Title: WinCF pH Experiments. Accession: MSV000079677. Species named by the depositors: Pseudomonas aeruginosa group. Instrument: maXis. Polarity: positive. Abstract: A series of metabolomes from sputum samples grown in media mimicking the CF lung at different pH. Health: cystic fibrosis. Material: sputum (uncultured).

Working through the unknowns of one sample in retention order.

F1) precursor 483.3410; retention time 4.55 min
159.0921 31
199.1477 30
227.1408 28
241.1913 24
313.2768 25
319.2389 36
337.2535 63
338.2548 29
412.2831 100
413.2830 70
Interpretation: [M+NH4]+ of C26H43NO6; probably glycocholic acid, CC(CCC(=O)NCC(=O)O)C1CCC2C3C(O)CC4CC(O)CCC4(C)C3CC(O)C12C or a near isomer.

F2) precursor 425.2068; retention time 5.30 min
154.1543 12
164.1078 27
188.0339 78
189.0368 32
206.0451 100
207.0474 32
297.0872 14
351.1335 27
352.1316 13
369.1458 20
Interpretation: Neutral losses: C4H8 to 369.1458. By mass alone: 164.1078 C10H14NO+.

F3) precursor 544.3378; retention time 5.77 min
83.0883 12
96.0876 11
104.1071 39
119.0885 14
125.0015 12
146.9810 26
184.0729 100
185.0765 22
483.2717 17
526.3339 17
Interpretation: Likely the lipid LPC 20:4 (C28H50NO7P, [M+H]+).
Fragment ions: 483.2717: C25H42NO6P+• | 184.0729: C5H15NO4P+ | 104.1071: C5H14NO+
